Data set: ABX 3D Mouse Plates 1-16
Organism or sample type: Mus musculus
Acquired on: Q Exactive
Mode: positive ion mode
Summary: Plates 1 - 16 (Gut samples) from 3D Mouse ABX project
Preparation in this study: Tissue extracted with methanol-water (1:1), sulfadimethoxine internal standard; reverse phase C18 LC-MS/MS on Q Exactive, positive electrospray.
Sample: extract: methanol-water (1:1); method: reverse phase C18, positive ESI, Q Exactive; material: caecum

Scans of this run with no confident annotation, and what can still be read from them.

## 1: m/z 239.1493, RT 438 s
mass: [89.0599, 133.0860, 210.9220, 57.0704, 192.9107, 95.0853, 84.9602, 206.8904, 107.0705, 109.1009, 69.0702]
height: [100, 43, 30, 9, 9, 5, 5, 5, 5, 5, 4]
[M+H]+ of C10H22O6, probably pentaethylene glycol, OCCOCCOCCOCCOCCO. Likely class: Organooxygen compounds.
Ranked candidates for C10H22O6 [M+H]+: pentaethylene glycol, OCCOCCOCCOCCOCCO 85%; not listed 15%
Fragment ions: m/z 57.0704 C4H9+; m/z 89.0599 C4H9O2+ from *CCOCCO; m/z 95.0853 C7H11+; m/z 107.0705 C4H11O3+ from *OCCOCCO; m/z 109.1009 C8H13+; m/z 133.0860 C6H13O3+ from *CCOCCOCCO

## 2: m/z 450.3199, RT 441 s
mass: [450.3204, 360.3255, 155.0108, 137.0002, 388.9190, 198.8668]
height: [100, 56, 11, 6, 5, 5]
Best ion formula, uncertain: C24H45NNaO5+.

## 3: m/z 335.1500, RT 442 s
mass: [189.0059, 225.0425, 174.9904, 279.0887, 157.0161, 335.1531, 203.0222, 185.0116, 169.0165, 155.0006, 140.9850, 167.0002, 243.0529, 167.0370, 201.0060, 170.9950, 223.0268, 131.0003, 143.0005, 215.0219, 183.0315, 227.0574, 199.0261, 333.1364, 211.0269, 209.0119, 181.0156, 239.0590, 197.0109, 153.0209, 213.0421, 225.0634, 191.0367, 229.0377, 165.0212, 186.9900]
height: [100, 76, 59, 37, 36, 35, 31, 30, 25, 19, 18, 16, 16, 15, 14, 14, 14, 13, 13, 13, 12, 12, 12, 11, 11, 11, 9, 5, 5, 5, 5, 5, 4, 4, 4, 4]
Probably not a sample metabolite as such: nickel adduct ion, NiC16H27N3O+.

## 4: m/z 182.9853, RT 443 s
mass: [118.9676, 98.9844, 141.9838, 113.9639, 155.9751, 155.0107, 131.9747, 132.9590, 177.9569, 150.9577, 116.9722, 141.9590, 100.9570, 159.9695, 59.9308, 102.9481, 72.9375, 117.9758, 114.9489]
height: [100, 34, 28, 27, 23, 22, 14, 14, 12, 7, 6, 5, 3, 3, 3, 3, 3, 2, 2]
Likely inorganic or metal-containing ion.

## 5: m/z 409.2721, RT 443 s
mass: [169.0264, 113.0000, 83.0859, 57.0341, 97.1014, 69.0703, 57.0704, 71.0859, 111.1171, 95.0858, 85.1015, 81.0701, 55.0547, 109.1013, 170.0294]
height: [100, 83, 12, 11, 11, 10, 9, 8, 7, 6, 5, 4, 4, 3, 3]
Likely formula C20H41O6P ([M+H]+, ion C20H42O6P+).
Ranked candidates for C20H41O6P [M+H]+: CCCCCCCCCCCCCCCC1OCC(COP(=O)(O)OC)O1 (in silico) 19%; not listed 81%
Fragment ions: m/z 57.0341 C3H5O+; m/z 57.0704 C4H9+; m/z 69.0703 C5H9+; m/z 71.0859 C5H11+; m/z 81.0701 C6H9+; m/z 83.0859 C6H11+; m/z 85.1015 C6H13+; m/z 95.0858 C7H11+; m/z 97.1014 C7H13+; m/z 111.1171 C8H15+; m/z 113.0000 CH6O4P+; m/z 169.0264 C4H10O5P+

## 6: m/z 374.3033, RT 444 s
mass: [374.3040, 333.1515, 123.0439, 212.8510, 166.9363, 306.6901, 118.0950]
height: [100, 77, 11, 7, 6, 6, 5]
Ion formula C22H41NNaO2+; adduct and structure open. Another ion of the same compound would help confirm this.

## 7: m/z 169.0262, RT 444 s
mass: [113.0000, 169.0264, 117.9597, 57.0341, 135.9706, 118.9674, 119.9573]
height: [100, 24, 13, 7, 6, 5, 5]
Likely formula C4H9O5P ([M+H]+, ion C4H10O5P+). Likely class: Organic phosphoric acids and derivatives. This scan alone may not settle the call.
Ranked candidates for C4H9O5P [M+H]+: methyl oxiran-2-ylmethyl hydrogen phosphate, COP(=O)(O)OCC1CO1 12%; COP1(=O)OCC(O)CO1 3%; not listed 85%
Fragment ions: m/z 57.0341 C3H5O+; m/z 113.0000 CH6O4P+; m/z 169.0264 C4H10O5P+ (precursor)

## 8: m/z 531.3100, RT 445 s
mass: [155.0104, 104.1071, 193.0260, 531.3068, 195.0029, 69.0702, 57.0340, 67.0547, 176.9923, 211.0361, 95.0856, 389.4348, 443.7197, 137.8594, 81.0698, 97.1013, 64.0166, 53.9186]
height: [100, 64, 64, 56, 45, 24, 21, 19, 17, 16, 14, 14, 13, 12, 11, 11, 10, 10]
Best ion formula, uncertain: C26H47N2O7S+. This spectrum alone may not be enough to confirm it.

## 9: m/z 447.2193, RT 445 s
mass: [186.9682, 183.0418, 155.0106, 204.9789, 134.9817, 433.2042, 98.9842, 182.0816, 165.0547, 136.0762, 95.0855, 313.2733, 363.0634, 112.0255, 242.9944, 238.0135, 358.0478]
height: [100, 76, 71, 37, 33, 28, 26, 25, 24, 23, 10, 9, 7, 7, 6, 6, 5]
Fragments with one fitting formula: 136.0762 C8H10NO+, 95.0855 C7H11+.

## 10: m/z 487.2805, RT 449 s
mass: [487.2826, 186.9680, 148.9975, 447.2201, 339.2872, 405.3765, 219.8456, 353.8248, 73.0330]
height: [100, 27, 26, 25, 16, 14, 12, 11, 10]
Best ion formula, uncertain: C23H45NaO7P+. This scan alone may not settle the call.

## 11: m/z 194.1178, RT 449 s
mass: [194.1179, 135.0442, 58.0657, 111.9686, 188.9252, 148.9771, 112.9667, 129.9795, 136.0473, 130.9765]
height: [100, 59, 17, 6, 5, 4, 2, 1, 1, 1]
Tentatively (4-carboxyphenyl)methyl-trimethylazanium, C[N+](C)(C)Cc1ccc(C(=O)O)cc1 (C11H16NO2, [M]+).
Ranked candidates for C11H16NO2 [M]+: (4-carboxyphenyl)methyl-trimethylazanium, C[N+](C)(C)Cc1ccc(C(=O)O)cc1 57%; (3-carboxyphenyl)methyl-trimethylazanium, C[N+](C)(C)Cc1cccc(C(=O)O)c1 6%; not listed 37%
Fragment ions: m/z 58.0657 C3H8N+; m/z 135.0442 C8H7O2+; m/z 194.1179 C11H16NO2+ (precursor)

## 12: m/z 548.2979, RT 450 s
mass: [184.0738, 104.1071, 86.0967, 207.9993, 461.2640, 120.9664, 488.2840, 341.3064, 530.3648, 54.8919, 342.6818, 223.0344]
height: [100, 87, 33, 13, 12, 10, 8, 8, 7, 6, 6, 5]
Best ion formula, uncertain: C24H48NNaO9P+. Likely class: Glycerophospholipids. This scan alone may not settle the call.
Fragment ions: m/z 86.0967 C5H12N+; m/z 104.1071 C5H14NO+; m/z 207.9993 C3H8NNaO6P+; m/z 223.0344 C5H13NaO6P+; m/z 341.3064 C21H41O3+; m/z 461.2640 C21H43NaO7P+

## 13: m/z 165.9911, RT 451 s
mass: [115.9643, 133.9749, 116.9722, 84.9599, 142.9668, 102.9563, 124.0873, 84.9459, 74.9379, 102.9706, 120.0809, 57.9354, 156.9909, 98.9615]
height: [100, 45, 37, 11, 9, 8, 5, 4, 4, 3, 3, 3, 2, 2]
Likely inorganic or metal-containing ion.

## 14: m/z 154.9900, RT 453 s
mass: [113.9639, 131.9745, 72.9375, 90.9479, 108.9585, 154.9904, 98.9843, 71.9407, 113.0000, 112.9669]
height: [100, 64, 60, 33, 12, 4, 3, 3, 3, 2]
Likely inorganic or metal-containing ion.

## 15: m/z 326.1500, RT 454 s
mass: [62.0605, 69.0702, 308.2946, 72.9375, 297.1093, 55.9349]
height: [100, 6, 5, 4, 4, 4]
Likely formula C18H19N3O3 ([M+H]+, ion C18H20N3O3+). This scan alone may not settle the call.
Fragment ions: m/z 62.0605 C2H8NO+; m/z 69.0702 C5H9+

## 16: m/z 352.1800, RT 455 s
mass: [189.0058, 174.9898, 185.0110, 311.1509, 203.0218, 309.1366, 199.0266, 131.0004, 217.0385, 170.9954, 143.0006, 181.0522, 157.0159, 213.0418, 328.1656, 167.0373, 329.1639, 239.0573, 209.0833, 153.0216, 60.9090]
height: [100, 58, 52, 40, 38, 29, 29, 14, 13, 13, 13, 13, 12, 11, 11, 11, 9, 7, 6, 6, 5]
Likely metal adduct ion.
